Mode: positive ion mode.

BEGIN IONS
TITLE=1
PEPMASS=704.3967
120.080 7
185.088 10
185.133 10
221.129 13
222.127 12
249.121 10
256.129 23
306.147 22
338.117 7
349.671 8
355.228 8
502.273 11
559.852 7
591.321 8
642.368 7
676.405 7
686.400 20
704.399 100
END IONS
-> C34H54N7O9+; most likely C34H53N7O9 as [M+H]+. No structure assigned. This scan alone may not settle the call. Elutes at 4.4 min.
Fragment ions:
  704.399 C34H54N7O9+ precursor
  676.405 C33H54N7O8+
  591.321 C33H43N4O6+
  222.127 C16H16N+
  221.129 C12H17N2O2+
  185.133 C14H17+
  120.080 C8H10N+

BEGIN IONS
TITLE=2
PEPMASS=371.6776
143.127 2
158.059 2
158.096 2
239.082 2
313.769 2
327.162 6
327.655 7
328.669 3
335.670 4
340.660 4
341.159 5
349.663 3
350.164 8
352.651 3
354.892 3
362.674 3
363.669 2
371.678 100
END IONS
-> Mass differences fit HNCO to 328.669. Fragments with one fitting formula: 158.096 C11H12N+. No formula scored well. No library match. Elutes at 4.5 min.

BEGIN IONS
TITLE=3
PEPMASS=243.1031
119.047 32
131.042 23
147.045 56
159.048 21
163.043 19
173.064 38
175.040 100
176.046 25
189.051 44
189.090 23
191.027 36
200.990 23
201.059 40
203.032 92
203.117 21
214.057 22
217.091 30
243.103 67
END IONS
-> Ion formula probably C15H15O3+. This scan alone may not settle the call. Much of the strong signal is not assigned to this ion. Elutes at 4.6 min.

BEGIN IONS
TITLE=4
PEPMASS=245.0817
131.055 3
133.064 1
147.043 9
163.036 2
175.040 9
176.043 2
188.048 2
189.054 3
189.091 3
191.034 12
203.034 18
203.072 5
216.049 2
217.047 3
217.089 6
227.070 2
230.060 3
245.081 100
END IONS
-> C14H13O4+; most likely C14H12O4 as [M+H]+. No structure assigned. Elutes at 4.6 min.
Fragment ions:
  245.081 C14H13O4+ precursor
  227.070 C14H11O3+
  203.072 C12H11O3+
  203.034 C11H7O4+
  191.034 C10H7O4+
  189.091 C12H13O2+
  189.054 C11H9O3+
  175.040 C10H7O3+
  147.043 C9H7O2+
  133.064 C9H9O+

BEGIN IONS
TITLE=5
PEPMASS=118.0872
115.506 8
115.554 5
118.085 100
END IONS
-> The ion is C5H12NO2+. This scan alone may not settle the call. Elutes at 4.6 min.

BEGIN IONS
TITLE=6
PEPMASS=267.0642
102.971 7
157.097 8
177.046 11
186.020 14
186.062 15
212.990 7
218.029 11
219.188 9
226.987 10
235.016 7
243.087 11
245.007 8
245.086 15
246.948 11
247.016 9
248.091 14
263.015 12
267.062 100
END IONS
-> Ion formula probably C14H12NaO4+. Another ion of the same compound would help confirm this. Much of the strong signal is not assigned to this ion. Elutes at 4.6 min.

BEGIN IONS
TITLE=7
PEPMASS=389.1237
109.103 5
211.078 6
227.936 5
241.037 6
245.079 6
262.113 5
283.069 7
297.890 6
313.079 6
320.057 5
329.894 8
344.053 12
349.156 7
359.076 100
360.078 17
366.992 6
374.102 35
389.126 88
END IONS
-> C20H21O8+; most likely C20H20O8 as [M+H]+. No structure assigned. Elutes at 4.6 min.
Fragment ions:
  389.126 C20H21O8+ precursor
  359.076 C18H15O8+
  245.079 C14H13O4+

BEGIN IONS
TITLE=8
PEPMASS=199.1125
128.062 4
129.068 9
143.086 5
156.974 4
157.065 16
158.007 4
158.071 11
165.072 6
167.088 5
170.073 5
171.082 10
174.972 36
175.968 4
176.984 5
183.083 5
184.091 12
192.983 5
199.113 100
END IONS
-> The ion is C14H15O+. This scan alone may not settle the call. Elutes at 4.6 min.

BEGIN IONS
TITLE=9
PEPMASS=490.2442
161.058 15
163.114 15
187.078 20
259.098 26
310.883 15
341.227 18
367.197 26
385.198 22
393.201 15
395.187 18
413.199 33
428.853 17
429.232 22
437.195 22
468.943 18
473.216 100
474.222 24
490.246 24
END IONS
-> Ion formula probably C26H36NO8+. This scan alone may not settle the call. Elutes at 4.6 min.
Fragment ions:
  490.246 C26H36NO8+ precursor
  473.216 C26H33O8+
  437.195 C26H29O6+
  395.187 C24H27O5+
  385.198 C23H29O5+
  161.058 C10H9O2+

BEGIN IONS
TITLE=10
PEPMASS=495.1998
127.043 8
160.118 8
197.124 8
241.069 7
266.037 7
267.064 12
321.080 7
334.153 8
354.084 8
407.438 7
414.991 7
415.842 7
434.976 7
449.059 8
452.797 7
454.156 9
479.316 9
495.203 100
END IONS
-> Ion formula probably C26H32NaO8+. This scan alone may not settle the call. Elutes at 4.7 min.

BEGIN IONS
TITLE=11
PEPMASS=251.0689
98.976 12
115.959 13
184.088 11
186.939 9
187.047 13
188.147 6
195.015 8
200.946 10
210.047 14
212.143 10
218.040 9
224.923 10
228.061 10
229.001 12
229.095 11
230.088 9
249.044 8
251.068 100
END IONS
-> The ion is C14H12NaO3+. Another ion of the same compound would help confirm this. Elutes at 4.7 min.

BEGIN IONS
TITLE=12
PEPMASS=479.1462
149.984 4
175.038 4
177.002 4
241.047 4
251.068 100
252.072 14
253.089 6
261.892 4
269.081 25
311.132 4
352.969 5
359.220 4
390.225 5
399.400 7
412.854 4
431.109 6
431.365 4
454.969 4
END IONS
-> The ion is C28H24NaO6+. This scan alone may not settle the call. Elutes at 4.7 min.
Fragment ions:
  269.081 C16H13O4+
  251.068 C14H12NaO3+
  175.038 C10H7O3+

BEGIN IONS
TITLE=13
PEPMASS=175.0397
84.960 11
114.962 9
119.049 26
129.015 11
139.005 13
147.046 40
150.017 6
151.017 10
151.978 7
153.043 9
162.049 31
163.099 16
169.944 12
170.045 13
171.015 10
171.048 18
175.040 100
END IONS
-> The ion is C10H7O3+. This scan alone may not settle the call. Elutes at 4.8 min.

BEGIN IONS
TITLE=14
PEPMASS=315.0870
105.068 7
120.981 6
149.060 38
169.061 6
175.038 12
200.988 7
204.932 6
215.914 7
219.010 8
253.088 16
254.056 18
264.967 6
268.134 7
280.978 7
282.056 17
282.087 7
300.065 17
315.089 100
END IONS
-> C17H15O6+; most likely C17H14O6 as [M+H]+. No structure assigned. Elutes at 4.8 min.

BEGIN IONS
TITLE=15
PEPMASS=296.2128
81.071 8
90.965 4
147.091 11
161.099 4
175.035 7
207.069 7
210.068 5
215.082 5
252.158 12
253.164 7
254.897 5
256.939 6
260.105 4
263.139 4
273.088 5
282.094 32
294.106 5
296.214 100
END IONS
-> Ion formula probably C19H26N3+. This scan alone may not settle the call. Elutes at 4.8 min.

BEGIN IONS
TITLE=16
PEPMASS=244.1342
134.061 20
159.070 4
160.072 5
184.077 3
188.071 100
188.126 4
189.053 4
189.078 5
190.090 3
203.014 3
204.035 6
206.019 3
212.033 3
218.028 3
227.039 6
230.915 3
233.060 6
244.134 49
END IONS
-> C15H18NO2+; most likely C15H17NO2 as [M+H]+. No structure assigned. Elutes at 4.9 min.
Structure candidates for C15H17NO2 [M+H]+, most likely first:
  Cn1c2c(c(=O)c3ccccc31)CCC(C)(C)O2, p=14%
  Cn1c(=O)c2c(c3ccccc31)OC(C)(C)CC2, p=4%
  other, p=82%
Fragment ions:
  244.134 C15H18NO2+ precursor
  188.071 C11H10NO2+
  134.061 C8H8NO+

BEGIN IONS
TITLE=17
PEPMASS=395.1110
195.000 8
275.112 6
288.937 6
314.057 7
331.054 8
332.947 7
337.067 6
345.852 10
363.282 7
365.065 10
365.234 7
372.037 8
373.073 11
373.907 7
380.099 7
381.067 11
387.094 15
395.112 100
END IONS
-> Ion formula probably C20H20NaO7+. This scan alone may not settle the call. Elutes at 4.9 min.

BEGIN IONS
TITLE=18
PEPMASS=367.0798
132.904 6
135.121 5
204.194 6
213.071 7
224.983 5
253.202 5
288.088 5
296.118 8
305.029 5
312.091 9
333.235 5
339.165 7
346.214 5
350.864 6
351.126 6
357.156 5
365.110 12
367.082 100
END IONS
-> The ion is C18H16NaO7+. Another ion of the same compound would help confirm this. Elutes at 4.9 min.

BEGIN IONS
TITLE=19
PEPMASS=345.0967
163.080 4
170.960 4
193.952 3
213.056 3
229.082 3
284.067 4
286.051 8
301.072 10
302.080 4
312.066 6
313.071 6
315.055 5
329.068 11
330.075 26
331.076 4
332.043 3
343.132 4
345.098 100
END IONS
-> C18H17O7+; most likely C18H16O7 as [M+H]+. No structure assigned. Elutes at 5.1 min.

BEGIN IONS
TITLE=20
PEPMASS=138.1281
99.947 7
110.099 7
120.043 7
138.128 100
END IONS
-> Ion formula probably C9H16N+. This scan alone may not settle the call. Elutes at 5.1 min.

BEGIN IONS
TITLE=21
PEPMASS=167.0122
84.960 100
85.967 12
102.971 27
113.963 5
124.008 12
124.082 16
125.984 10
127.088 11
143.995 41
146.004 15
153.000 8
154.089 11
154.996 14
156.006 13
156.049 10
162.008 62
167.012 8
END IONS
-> Likely calcium adduct ion: CaC5H7N2O2+. Elutes at 5.2 min.

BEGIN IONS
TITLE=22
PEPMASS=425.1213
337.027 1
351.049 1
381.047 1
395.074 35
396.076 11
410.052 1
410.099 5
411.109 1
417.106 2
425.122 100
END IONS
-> C21H22NaO8+; most likely C21H22O8 as [M+Na]+. No structure assigned. This scan alone may not settle the call. Elutes at 5.2 min.
Fragment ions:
  425.122 C21H22NaO8+ precursor
  395.074 C19H16NaO8+

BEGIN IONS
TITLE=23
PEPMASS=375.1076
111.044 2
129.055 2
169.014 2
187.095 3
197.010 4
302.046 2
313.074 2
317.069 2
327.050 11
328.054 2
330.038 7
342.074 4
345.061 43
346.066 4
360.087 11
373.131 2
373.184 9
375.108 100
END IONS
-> [M+H]+ of C19H18O8; a weak lead is Gardenin D, COc1ccc(-c2cc(=O)c3c(O)c(OC)c(OC)c(OC)c3o2)cc1O or something close to it. Elutes at 5.3 min.
Fragment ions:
  375.108 C19H19O8+ precursor
  345.061 C17H13O8+
  327.050 C17H11O7+
  129.055 C6H9O3+

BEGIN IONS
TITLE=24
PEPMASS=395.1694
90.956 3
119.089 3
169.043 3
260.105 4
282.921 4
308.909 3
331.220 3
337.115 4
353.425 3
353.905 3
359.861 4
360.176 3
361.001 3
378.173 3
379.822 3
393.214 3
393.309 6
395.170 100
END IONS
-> Ion formula probably C18H28NaO8+. Another ion of the same compound would help confirm this. Elutes at 5.3 min.

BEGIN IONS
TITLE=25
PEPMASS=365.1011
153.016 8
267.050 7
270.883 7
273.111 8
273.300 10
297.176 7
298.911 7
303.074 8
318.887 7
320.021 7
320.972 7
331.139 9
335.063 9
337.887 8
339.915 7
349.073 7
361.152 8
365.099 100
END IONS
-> The ion is C19H18NaO6+. This scan alone may not settle the call. Elutes at 5.3 min.

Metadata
Organism: Citrus sinensis
MS platform: maXis 4G
Preparation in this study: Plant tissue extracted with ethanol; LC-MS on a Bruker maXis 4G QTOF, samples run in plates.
Material: Leaf
Strain: Hamlin
Genotype: rootstock: Swingle
Hlb disease rating: 1
Project: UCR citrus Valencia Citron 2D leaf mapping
